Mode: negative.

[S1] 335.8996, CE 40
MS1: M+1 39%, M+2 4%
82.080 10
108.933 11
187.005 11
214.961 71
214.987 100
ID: Likely inorganic or metal-containing ion. (p = 0.65). Eluted at 1483 s.

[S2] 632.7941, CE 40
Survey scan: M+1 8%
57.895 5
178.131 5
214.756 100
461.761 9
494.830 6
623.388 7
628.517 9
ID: Likely inorganic or metal-containing ion. (p = 0.65). Eluted at 1483 s.

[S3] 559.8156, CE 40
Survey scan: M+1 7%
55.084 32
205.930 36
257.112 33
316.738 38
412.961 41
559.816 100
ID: Likely inorganic or metal-containing ion. (p = 0.65). Eluted at 1485 s.

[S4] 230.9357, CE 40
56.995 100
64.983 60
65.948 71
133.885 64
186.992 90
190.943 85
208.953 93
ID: Likely inorganic or metal-containing ion. (p = 0.65). Eluted at 1487 s.

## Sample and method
Acquired on: Thermo Q Exactive Orbitrap
Preparation in this study: DMEM plus 10% FBS, with or without 0.2 mM hydrogen peroxide for 30 min, frozen, extracted with methanol plus amino acid internal standards, dried, reconstituted. ZIC-pHILIC column, Q Exactive Orbitrap.
Study design: Cell culture medium (DMEM with 10% fetal bovine serum) was treated with or without hydrogen peroxide to find catabolic products of tryptophan. The metabolomes of treated and untreated medium were compared by untargeted LC-MS.
Run type: medium control
Material: DMEM with 10% fetal bovine serum
Run details: group: DON; chromatography: HILIC; SeQuant ZIC-pHILIC 5um polymer, 150x2.1mm
Dataset: Identifying a tryptophan derivative in hydrogen peroxide-treated cell culture medium
